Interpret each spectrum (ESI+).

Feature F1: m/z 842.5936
545.456	100	C35H61O4+
599.503	52	C39H67O4+
825.696	33
547.472	21	C35H63O4+
842.589	21	C46H85NO10P+ precursor
597.487	17
571.472	11	C37H63O4+
573.490	9	C37H65O4+
184.073	6	C5H15NO4P+
824.581	6	C46H83NO9P+ (loss of H2O)
-> Best ion formula, uncertain: C46H85NO10P+. A better scan would help confirm this. RT 9.7 min.

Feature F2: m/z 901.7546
602.522	100
604.537	60
601.517	51	C34H69N2O6+
603.533	33
884.777	19
600.502	10	C38H66NO4+
599.501	5	C34H67N2O6+
576.508	5
866.773	3
575.504	3
-> Best ion formula, uncertain: C55H101N2O7+. This ion alone may not settle the call. RT 9.7 min.

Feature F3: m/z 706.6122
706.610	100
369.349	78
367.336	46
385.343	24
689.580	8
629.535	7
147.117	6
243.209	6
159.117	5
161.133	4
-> By mass alone: 159.117 C12H15+, 147.117 C11H15+. RT 9.8 min.

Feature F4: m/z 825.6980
825.695	100	C53H93O6+ precursor
552.507	14
551.502	8	C35H67O4+
597.492	4	C39H65O4+
807.685	2	C53H91O5+ (loss of H2O)
547.475	1	C35H63O4+
599.504	1	C39H67O4+
571.479	1
545.467	1
569.466	1
-> Best ion formula, uncertain: C53H93O6+. A better scan would help confirm this. RT 9.8 min.

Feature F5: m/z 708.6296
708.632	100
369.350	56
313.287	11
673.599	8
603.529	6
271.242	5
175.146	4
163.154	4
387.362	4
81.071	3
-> Best ion formula, uncertain: C47H82NO3+. RT 9.8 min.

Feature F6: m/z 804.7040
804.705	100	C50H94NO6+ precursor
507.438	14
575.503	12	C37H67O4+
547.472	10	C35H63O4+
509.462	6
531.440	6	C34H59O4+
545.458	5	C35H61O4+
559.474	5	C36H63O4+
561.489	5	C36H65O4+
744.619	5
-> Ion formula C50H94NO6+; adduct and structure open. A better scan would help confirm this. RT 9.8 min.

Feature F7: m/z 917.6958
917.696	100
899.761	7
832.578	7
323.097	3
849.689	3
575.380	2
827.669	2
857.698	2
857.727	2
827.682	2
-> Best ion formula, uncertain: C57H98KO6+. This ion alone may not settle the call. RT 9.9 min.

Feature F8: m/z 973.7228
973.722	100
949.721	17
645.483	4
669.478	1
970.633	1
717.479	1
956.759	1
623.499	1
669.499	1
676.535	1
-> Best ion formula, uncertain: C63H98NaO6+. This ion alone may not settle the call. RT 9.9 min.

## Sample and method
Source given for the study: Homo sapiens/Rattus norvegicus
Method: QTOF positive mode
Dataset: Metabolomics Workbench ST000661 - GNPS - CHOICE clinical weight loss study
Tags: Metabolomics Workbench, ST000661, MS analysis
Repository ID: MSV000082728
